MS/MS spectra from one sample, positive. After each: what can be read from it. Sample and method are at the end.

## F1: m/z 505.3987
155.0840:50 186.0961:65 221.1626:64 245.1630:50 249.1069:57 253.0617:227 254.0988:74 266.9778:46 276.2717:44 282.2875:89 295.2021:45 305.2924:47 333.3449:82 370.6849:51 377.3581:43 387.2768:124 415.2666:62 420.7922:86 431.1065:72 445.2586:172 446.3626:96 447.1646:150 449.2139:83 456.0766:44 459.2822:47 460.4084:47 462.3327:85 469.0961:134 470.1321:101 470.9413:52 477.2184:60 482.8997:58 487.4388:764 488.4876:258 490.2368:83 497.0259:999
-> Ion formula probably C30H53N2O4+. This scan alone may not settle the call. Some main peaks are unassigned, so the spectrum may be mixed. Retention 1295 s.

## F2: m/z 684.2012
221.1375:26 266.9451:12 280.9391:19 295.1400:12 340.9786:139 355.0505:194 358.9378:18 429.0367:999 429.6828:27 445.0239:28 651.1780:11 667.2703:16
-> Likely siloxane background ion. This scan alone may not settle the call. Confidence 0.93. Retention 1305 s.

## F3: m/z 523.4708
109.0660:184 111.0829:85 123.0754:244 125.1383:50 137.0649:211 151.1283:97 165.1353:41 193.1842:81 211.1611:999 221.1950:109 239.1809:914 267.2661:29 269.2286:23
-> Composition C33H63O4+; not identified further. This scan alone may not settle the call. Retention 1313 s.

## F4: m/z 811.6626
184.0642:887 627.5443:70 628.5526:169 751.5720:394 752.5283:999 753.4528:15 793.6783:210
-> Ion formula probably C47H92N2O6P+. This scan alone may not settle the call. Some main peaks are unassigned, so the spectrum may be mixed. Retention 1325 s.

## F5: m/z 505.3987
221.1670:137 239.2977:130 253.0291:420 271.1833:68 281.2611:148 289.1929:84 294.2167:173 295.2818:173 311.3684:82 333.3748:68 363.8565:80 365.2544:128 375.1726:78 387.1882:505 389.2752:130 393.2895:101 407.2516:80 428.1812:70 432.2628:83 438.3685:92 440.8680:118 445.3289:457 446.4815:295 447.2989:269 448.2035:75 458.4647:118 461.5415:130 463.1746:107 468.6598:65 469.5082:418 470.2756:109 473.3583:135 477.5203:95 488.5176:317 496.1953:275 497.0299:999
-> Ion formula probably C30H53N2O4+. This scan alone may not settle the call. Retention 1328 s.

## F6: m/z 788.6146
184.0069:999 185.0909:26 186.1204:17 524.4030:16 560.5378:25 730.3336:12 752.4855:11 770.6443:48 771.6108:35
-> Ion formula probably C44H87NO8P+. Confidence 0.54. Retention 1331 s.

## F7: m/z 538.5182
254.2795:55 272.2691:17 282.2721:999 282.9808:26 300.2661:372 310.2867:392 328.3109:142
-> Composition C34H68NO3+; not identified further. This scan alone may not settle the call. Some main peaks are unassigned, so the spectrum may be mixed. Retention 1333 s.

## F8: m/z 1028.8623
669.8196:10 670.6520:66[C45H84NO2+] 671.5963:20 914.6626:15 970.1545:117 970.8749:999 971.7231:369 972.6439:28
-> Ion formula probably C67H114NO6+. Retention 1334 s.

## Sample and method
Acquired on: LTQ Velos ETD
Method: lipidomics LC-MS/MS positive mode
Run type: pooled QC
Project: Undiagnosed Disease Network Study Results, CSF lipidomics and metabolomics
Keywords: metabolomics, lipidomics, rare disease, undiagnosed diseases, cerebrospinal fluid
